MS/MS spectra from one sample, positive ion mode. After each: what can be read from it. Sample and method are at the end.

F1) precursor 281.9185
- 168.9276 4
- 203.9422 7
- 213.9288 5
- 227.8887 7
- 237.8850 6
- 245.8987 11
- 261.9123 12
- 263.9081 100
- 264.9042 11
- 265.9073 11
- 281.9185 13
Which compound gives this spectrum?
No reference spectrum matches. No confident formula. Losses from the precursor: H2O to 263.9081, HF to 261.9123, 2 H2O to 245.8987. It comes off at 0.1 min.

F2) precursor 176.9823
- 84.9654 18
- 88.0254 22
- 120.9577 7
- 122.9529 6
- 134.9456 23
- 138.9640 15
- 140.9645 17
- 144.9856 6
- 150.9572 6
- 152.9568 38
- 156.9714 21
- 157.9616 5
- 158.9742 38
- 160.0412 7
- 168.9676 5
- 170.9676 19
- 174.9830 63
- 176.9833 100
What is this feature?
Reads as inorganic or metal-containing ion. It comes off at 0.1 min.

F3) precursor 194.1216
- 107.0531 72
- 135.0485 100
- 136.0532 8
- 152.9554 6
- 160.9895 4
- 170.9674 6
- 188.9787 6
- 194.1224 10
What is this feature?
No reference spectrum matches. Ranked ion formulas (unconfirmed): C8H20NO2S+ 0.42. Losses from the precursor: C3H9N to 135.0485. It comes off at 0.3 min.

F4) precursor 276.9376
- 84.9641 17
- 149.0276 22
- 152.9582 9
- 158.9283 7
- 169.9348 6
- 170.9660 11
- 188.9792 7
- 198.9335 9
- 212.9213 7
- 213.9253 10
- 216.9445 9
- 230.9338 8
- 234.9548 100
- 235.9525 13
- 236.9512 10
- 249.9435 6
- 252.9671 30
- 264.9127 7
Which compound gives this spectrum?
Reads as inorganic or metal-containing ion. It comes off at 0.7 min.

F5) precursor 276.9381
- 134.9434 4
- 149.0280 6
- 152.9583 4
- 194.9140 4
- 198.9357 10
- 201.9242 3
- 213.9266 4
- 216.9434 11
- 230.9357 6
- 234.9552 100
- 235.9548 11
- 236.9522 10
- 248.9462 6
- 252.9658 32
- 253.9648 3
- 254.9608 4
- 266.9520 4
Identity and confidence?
Reads as inorganic or metal-containing ion. It comes off at 2.4 min.

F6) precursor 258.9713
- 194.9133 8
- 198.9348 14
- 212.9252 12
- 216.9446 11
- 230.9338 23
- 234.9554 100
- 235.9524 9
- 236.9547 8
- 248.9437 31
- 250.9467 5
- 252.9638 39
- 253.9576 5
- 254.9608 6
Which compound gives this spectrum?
Reads as inorganic or metal-containing ion. It comes off at 2.6 min.

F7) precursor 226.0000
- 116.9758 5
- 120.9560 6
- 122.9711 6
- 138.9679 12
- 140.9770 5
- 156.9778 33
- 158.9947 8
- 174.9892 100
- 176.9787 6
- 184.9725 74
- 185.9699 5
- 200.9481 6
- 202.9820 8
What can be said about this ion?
Reads as inorganic or metal-containing ion. It comes off at 3.8 min.

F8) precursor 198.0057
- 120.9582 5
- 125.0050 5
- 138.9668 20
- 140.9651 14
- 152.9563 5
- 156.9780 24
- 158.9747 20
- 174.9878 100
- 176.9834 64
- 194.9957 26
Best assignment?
Reads as inorganic or metal-containing ion. It comes off at 4.2 min.

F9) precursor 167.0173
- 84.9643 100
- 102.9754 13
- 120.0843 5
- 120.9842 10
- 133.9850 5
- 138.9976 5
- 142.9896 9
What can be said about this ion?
Reads as inorganic or metal-containing ion. It comes off at 5.7 min.

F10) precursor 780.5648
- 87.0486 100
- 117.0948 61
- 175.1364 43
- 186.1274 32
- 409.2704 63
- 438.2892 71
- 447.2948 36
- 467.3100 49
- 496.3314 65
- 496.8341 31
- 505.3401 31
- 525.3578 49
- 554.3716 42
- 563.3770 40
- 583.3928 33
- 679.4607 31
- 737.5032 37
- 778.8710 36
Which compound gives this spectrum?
Ion formula probably C44H79NO8P+. This scan alone may not settle the call. It comes off at 9.9 min.

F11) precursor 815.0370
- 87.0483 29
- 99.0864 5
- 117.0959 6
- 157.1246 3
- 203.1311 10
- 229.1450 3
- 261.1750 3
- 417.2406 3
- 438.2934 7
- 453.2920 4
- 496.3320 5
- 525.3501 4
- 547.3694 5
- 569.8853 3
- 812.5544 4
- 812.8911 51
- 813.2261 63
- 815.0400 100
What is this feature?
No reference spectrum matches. No confident formula. It comes off at 10.0 min.

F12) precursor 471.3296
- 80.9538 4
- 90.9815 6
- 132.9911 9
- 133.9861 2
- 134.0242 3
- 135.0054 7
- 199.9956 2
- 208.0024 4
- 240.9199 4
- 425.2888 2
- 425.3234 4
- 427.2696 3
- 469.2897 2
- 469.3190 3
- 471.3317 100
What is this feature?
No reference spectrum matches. No confident formula. Losses from the precursor: CH2O2 to 425.3234, C2H6O to 425.2888. It comes off at 11.3 min.

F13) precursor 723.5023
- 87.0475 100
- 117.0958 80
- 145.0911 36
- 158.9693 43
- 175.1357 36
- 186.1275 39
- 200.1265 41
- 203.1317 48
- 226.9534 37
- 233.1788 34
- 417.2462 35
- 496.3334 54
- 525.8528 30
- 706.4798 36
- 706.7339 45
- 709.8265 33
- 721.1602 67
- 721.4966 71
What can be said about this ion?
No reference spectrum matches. No confident formula. Losses from the precursor: NH3 to 706.4798. It comes off at 11.5 min.

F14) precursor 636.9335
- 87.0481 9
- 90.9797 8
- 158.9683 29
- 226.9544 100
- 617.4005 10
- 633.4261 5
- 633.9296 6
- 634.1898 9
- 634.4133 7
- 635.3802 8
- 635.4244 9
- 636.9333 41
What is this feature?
Reads as inorganic or metal-containing ion. It comes off at 11.9 min.

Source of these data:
MS platform: impact
Run details: method: LC-MS C18 positive ESI, maXis Impact; run type: blank
Accession: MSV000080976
